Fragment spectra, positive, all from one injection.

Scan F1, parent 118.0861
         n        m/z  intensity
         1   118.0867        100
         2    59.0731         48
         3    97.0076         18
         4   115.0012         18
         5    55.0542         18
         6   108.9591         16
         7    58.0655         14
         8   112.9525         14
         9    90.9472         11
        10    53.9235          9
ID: Ion formula C5H12NO2+; adduct and structure open. Retention time: 4.8 min.

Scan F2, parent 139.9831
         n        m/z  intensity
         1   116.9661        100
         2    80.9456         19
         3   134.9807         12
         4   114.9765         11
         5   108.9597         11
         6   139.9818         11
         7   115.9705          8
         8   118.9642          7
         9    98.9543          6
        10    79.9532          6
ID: Likely inorganic or metal-containing ion. Retention time: 4.8 min.

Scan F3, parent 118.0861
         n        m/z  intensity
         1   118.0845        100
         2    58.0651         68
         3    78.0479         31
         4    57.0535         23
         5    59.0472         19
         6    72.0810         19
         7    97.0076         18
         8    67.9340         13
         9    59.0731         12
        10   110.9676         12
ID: Ion formula C5H12NO2+; adduct and structure open. Retention time: 4.8 min.

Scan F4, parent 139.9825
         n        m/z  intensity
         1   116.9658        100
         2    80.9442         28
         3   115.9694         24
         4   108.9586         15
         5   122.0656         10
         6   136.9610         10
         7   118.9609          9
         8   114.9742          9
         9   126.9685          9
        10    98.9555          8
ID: Likely inorganic or metal-containing ion. Retention time: 4.8 min.

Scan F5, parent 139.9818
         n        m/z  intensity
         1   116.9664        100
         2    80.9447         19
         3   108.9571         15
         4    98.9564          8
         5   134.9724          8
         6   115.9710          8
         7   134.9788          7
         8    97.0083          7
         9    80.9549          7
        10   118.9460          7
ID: Likely inorganic or metal-containing ion. Retention time: 4.8 min.

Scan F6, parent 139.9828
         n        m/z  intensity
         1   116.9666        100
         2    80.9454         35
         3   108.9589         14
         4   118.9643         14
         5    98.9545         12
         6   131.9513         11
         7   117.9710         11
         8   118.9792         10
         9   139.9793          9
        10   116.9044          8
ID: Likely inorganic or metal-containing ion. Retention time: 4.9 min.

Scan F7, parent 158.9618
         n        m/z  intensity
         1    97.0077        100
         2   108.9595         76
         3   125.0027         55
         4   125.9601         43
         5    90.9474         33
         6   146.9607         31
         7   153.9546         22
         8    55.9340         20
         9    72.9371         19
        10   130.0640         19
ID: Likely inorganic or metal-containing ion. Retention time: 4.9 min.

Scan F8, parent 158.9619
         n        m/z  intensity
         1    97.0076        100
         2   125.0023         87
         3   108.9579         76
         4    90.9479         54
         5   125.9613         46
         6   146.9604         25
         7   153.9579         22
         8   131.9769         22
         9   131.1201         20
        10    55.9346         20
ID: Likely inorganic or metal-containing ion. Retention time: 4.9 min.

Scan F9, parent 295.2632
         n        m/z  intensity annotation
         1    85.0279        100  C4H5O2+
         2   293.2449         19
         3   261.0809         17
         4   135.1170         16 C10H15+ (C9H20O2 lost)
         5   192.9874         12
         6    93.0702         11    C7H9+
         7   252.0208         11
         8   277.9329         11
         9   138.9931         11
        10   137.1318         11 C10H17+ (C9H18O2 lost)
ID: Ion formula probably C19H35O2+. Retention time: 4.9 min.

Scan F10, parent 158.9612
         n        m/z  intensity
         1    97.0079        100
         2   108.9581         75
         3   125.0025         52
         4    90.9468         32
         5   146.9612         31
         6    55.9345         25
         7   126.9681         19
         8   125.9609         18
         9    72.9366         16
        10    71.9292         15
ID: Likely inorganic or metal-containing ion. Retention time: 4.9 min.

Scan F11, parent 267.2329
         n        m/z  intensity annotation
         1    85.0286        100 C4H5O2+ (C13H26 lost)
         2   267.2311         14 precursor
         3   121.1030          6
         4    77.0373          5
         5   203.9390          5
         6   221.9034          5
         7   215.9440          5
         8    80.9503          5
         9   149.1310          5
        10   243.9674          4
ID: Likely formula C17H30O2 ([M+H]+, ion C17H31O2+). A better scan would help confirm this. Retention time: 4.9 min.
Chance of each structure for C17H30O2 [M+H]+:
CCCCCCCCCCCC1CC(=O)C=C(C)O1 (in silico), p=0.13
other, p=0.87

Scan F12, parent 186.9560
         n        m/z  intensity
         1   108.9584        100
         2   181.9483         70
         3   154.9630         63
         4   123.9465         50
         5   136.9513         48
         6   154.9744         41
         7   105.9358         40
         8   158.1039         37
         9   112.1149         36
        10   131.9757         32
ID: Likely inorganic or metal-containing ion. Retention time: 4.9 min.

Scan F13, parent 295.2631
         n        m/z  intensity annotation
         1    85.0283        100  C4H5O2+
         2   295.2652         50
         3   178.9651         17
         4    91.0556         12
         5   292.8897          9
         6   142.9846          9
         7   157.9951          9
         8   249.9153          9
         9   171.0195          9
        10   189.0706          9
ID: Ion formula probably C19H35O2+. Retention time: 4.9 min.
Chance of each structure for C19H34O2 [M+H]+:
[(8Z,11Z)-heptadeca-8,11-dienyl] acetate, CCCCCC=CCC=CCCCCCCCOC(C)=O, p=0.04
6-methyl-2-tridecyl-2,3-dihydropyran-4-one, CCCCCCCCCCCCCC1CC(=O)C=C(C)O1, p=0.03
other, p=0.93

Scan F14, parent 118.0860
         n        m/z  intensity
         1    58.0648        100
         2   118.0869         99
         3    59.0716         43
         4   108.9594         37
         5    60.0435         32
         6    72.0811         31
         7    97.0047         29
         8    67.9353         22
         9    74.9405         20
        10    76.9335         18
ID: Ion formula C5H12NO2+; adduct and structure open. Retention time: 5.0 min.

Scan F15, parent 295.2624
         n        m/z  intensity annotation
         1    85.0283        100  C4H5O2+
         2   295.2648         26
         3   137.1395         16
         4   276.0242         15
         5   191.0310         14
         6    86.1003         12
         7    95.0851         12   C7H11+
         8   111.0486         12
         9   121.0882         11
        10   113.0565         10
ID: Ion formula probably C19H35O2+. Retention time: 5.0 min.

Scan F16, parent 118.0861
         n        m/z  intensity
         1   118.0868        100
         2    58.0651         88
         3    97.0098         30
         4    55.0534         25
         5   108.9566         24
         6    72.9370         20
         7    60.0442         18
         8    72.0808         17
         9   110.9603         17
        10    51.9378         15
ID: Ion formula C5H12NO2+; adduct and structure open. Retention time: 5.0 min.

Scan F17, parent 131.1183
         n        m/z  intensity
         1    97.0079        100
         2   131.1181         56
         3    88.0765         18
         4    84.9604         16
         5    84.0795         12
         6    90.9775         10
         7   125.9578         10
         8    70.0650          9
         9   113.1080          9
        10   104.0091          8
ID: Ion formula probably C6H15N2O+. A better scan would help confirm this. Much of the strong signal is not assigned to this ion. Retention time: 5.0 min.

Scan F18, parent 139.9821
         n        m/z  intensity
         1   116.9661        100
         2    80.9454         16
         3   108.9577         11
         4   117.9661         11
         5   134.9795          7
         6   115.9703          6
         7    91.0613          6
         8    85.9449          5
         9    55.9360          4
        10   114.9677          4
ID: Likely inorganic or metal-containing ion. Retention time: 5.0 min.

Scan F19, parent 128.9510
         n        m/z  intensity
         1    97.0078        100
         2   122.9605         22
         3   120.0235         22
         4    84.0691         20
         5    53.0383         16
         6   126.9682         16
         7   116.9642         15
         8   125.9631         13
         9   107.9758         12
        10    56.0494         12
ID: Ion formula probably C2H3Cl2O2+. A better scan would help confirm this. Much of the strong signal is not assigned to this ion. Retention time: 5.0 min.

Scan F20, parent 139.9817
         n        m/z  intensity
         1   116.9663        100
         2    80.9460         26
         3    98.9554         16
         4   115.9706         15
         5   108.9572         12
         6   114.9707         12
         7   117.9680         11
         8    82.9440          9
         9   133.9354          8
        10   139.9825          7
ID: Likely inorganic or metal-containing ion. Retention time: 5.0 min.

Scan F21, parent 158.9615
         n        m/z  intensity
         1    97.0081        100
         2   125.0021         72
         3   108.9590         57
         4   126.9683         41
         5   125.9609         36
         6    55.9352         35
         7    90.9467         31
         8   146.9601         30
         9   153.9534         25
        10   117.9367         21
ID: Likely inorganic or metal-containing ion. Retention time: 5.1 min.

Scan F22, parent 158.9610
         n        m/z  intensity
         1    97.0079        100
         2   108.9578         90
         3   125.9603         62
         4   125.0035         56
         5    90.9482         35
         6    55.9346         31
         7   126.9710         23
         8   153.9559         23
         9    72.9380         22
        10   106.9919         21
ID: Likely inorganic or metal-containing ion. Retention time: 5.1 min.

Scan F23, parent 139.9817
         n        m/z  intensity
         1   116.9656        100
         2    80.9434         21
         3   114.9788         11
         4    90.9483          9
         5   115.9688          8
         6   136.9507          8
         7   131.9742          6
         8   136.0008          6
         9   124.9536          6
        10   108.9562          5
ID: Likely inorganic or metal-containing ion. Retention time: 5.1 min.

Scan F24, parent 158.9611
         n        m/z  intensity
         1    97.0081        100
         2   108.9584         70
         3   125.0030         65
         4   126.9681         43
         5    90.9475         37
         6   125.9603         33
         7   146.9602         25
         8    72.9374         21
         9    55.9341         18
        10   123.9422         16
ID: Likely inorganic or metal-containing ion. Retention time: 5.1 min.

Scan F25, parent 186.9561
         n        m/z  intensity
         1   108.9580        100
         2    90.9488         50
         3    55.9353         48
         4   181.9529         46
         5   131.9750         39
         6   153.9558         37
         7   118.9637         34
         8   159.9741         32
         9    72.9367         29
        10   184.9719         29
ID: Likely inorganic or metal-containing ion. Retention time: 5.1 min.

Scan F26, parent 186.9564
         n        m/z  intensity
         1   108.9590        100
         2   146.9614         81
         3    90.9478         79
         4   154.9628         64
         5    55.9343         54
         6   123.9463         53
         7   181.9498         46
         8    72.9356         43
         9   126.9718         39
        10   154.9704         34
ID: Likely inorganic or metal-containing ion. Retention time: 5.1 min.

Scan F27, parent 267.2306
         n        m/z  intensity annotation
         1    85.0283        100 C4H5O2+ (C13H26 lost)
         2   267.2318         27 precursor
         3    81.0683         10
         4   226.9274          8
         5   113.0581          8
         6   191.1774          7
         7    57.0711          6
         8    69.0730          5
         9   246.0283          5
        10   225.2401          5
ID: Ion formula C17H31O2+; adduct and structure open. A better scan would help confirm this. Retention time: 5.1 min.
Chance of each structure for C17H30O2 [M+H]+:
Hydroprene, CCOC(=O)C=C(C)C=CCC(C)CCCC(C)C, p=0.29
COC1CC2C(C)(CCC3C(C)(C)CCCC32C)O1, p=0.05
other, p=0.66

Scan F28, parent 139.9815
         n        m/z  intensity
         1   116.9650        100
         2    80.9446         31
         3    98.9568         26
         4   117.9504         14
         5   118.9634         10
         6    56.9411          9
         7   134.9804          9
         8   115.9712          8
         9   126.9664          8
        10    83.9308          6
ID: Likely inorganic or metal-containing ion. Retention time: 5.2 min.

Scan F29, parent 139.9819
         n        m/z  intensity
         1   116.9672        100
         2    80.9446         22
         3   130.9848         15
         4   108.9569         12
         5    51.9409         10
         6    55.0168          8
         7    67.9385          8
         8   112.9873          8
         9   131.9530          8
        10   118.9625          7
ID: Likely inorganic or metal-containing ion. Retention time: 5.2 min.

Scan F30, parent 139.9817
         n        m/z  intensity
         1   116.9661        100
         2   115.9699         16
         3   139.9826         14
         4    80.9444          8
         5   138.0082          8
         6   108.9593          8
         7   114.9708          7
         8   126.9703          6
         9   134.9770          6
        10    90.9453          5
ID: Likely inorganic or metal-containing ion. Retention time: 5.2 min.

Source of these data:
Sample origin: Dictyotales
MS platform: UHPLC-ESI-MS qTof
Preparation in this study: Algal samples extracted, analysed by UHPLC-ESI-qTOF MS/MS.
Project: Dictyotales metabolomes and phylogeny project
